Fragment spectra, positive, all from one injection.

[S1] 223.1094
[mz 120.0810 | rel 999 | annotation C8H10N+; mz 121.0843 | rel 99; mz 136.0753 | rel 41 | annotation C8H10NO+ (loss of C3H5NO2); mz 166.0862 | rel 622 | annotation C9H12NO2+ (loss of C2H3NO); mz 167.0900 | rel 69; mz 177.1022 | rel 208 | annotation C10H13N2O+ (loss of CH2O2)]
-> [M+H]+ of C11H14N2O3; a weak lead is Glycyl-phenylalanine, NCC(=O)NC(Cc1ccccc1)C(=O)O or something close to it. It comes off at 1.1 min.
Chance of each structure for C11H14N2O3 [M+H]+: Glycyl-phenylalanine, NCC(=O)NC(Cc1ccccc1)C(=O)O: 0.11 | none of these: 0.89

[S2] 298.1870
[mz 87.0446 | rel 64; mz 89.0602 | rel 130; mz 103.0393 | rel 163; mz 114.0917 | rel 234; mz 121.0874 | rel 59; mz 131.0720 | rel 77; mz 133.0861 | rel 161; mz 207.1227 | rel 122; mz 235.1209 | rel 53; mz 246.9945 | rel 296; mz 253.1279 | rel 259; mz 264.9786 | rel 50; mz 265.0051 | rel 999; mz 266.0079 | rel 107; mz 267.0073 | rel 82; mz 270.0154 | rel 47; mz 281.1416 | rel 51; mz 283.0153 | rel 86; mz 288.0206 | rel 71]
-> Best ion formula, uncertain: C12H28NO7+. A better scan would help confirm this. Some main peaks are unassigned, so the spectrum may be mixed. It comes off at 1.1 min.

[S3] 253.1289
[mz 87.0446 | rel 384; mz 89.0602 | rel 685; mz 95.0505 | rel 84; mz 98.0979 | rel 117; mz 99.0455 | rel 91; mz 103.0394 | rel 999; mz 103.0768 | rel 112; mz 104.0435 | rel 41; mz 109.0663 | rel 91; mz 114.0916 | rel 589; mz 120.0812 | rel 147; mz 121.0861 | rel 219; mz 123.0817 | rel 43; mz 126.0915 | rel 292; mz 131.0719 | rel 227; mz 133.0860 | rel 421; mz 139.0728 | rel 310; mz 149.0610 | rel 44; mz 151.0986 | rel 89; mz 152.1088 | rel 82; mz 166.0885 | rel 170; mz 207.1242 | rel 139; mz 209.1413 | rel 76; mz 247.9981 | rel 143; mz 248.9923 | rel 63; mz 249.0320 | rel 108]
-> Neutral losses: CH2O2 to 207.1242, C5H8O4 to 121.0861. Fragments with one fitting formula: 133.0860 C6H13O3+, 126.0915 C7H12NO+, 121.0861 C5H13O3+, 120.0812 C8H10N+, 114.0916 C6H12NO+, 103.0394 C4H7O3+, 89.0602 C4H9O2+, 87.0446 C4H7O2+. Formula candidates: C11H17N4O3+ (score 0.32, explains 61%). It comes off at 1.2 min.

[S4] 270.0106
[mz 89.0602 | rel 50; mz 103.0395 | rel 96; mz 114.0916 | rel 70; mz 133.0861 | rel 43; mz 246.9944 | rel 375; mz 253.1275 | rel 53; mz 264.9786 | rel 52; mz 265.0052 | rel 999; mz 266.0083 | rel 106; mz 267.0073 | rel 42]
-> No confident match or formula. It comes off at 1.2 min.

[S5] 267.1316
[mz 81.0708 | rel 34 | annotation C6H9+; mz 89.0613 | rel 21; mz 91.0552 | rel 43 | annotation C7H7+; mz 95.0506 | rel 27; mz 95.0869 | rel 24; mz 98.9856 | rel 28; mz 99.0456 | rel 61; mz 109.0664 | rel 67; mz 110.0725 | rel 30; mz 120.0810 | rel 243 | annotation C8H10N+; mz 121.0852 | rel 21; mz 123.0812 | rel 22 | annotation C8H11O+; mz 136.0630 | rel 31; mz 137.0616 | rel 22; mz 165.0024 | rel 52; mz 166.0862 | rel 372 | annotation C9H12NO2+; mz 167.0921 | rel 58; mz 180.9975 | rel 57; mz 191.1088 | rel 19; mz 199.0309 | rel 20; mz 207.1019 | rel 37; mz 209.1178 | rel 23; mz 221.1321 | rel 56; mz 245.0133 | rel 28; mz 249.1266 | rel 28; mz 262.9674 | rel 293; mz 265.0081 | rel 46; mz 267.1328 | rel 999 | annotation precursor]
-> Best ion formula, uncertain: C11H20N2NaO4+. This spectrum alone may not be enough to confirm it. It comes off at 1.2 min.

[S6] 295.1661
[mz 84.0450 | rel 47 | annotation C4H6NO+; mz 86.0970 | rel 999 | annotation C5H12N+; mz 87.1003 | rel 63; mz 120.0811 | rel 127 | annotation C8H10N+; mz 136.0758 | rel 55 | annotation C8H10NO+; mz 166.0863 | rel 92 | annotation C9H12NO2+; mz 177.0886 | rel 231; mz 182.0813 | rel 76 | annotation C9H12NO3+; mz 231.1126 | rel 70 | annotation C13H15N2O2+ (loss of C2H8O2); mz 234.1216 | rel 43; mz 235.1053 | rel 167; mz 237.1208 | rel 54; mz 252.1319 | rel 79; mz 267.0074 | rel 59; mz 277.1183 | rel 62; mz 279.1351 | rel 53 | annotation C14H19N2O4+ (loss of CH4)]
-> [M+H]+ of C15H22N2O4; a weak lead is H-Leu-Tyr-OH, CC(C)CC(N)C(=O)NC(Cc1ccc(O)cc1)C(=O)O or something close to it. It comes off at 1.2 min.
Chance of each structure for C15H22N2O4 [M+H]+: H-Leu-Tyr-OH, CC(C)CC(N)C(=O)NC(Cc1ccc(O)cc1)C(=O)O: 0.53 | Ile-Tyr, CCC(C)C(N)C(=O)NC(Cc1ccc(O)cc1)C(=O)O: 0.11 | none of these: 0.36

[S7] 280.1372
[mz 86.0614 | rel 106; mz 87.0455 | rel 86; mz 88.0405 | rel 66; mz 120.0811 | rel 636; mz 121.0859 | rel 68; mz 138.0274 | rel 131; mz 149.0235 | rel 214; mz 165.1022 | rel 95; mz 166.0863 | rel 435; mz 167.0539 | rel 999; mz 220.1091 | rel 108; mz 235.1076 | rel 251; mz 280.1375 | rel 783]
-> Fragments with one fitting formula: 120.0811 C8H10N+. It comes off at 1.3 min.

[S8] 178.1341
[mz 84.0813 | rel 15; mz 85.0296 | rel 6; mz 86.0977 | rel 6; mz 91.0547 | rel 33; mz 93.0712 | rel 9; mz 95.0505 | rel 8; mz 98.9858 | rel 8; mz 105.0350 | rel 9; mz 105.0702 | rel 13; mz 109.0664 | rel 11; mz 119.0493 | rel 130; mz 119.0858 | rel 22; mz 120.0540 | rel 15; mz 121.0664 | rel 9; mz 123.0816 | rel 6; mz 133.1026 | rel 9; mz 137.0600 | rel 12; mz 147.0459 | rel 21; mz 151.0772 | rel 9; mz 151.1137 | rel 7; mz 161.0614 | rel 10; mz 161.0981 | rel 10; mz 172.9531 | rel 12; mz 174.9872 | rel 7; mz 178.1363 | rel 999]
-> Fragments with one fitting formula: 119.0858 C9H11+, 105.0702 C8H9+, 91.0547 C7H7+, 84.0813 C5H10N+. It comes off at 1.3 min.

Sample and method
Species: Homo sapiens
Instrument: Q Exactive
Study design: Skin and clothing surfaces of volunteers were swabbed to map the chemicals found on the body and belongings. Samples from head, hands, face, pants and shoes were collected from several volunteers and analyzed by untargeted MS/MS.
Preparation in this study: Prewashed swabs wetted with 50% ethanol; extracts analyzed by data dependent LC-MS/MS on a Q Exactive.
Sample: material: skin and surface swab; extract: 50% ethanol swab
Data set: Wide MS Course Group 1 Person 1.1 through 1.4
